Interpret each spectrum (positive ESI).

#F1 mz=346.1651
+++ [>20%]:
149.060 [C9H9O2+]
++ [5-20%]:
105.034 [C7H5O+] 106.037 164.079 163.076 [C10H11O2+] 273.757 226.055 94.917 127.987 63.914 54.920
Call: Likely formula C19H20O5 ([M+NH4]+, ion C19H24NO5+). A better scan would help confirm this. Confidence 0.84. It comes off at 522 s.
Chance of each structure for C19H20O5 [M+NH4]+: 10% 3-(2-benzoyloxyethoxy)propyl benzoate, O=C(OCCCOCCOC(=O)c1ccccc1)c1ccccc1; 5% 2-(2-benzoyloxypropoxy)ethyl benzoate, CC(COCCOC(=O)c1ccccc1)OC(=O)c1ccccc1; 85% other

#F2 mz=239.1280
+++ [>20%]:
105.034 [C7H5O+] 163.076 [C10H11O2+] 59.050 [C3H7O+] 149.060 [C9H9O2+]
++ [5-20%]:
101.060 [C5H9O2+] 164.079 106.037
+ [<5%]:
60.081 73.029 89.060 215.912 123.081 181.050 188.925 150.063 117.091 185.901 109.065 137.060 95.049 123.044 193.885 57.034 173.941 196.097 203.912 135.834 133.086
Call: Likely formula C13H18O4 ([M+H]+, ion C13H19O4+). Confidence 0.71. It comes off at 523 s.

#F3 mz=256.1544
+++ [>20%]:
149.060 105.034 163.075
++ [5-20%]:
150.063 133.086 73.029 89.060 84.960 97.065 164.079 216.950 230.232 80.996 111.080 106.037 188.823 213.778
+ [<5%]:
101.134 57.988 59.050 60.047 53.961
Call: Likely formula C13H18O4 ([M+NH4]+, ion C13H22NO4+). Much of the strong signal is not assigned to this ion. It comes off at 523 s.

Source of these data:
Source: Mus musculus
Instrument: Q Exactive
Preparation in this study: Feces extracted with cold 50% methanol (10 uL per mg), bead homogenized. UHPLC Kinetex C18, water/acetonitrile with 0.1% formic acid, 10 min gradient, Q Exactive, positive ESI, DDA.
Method: C18 positive mode DDA Q Exactive
Material: feces
Study: Maternal Infant Mouse Antibiotics
Repository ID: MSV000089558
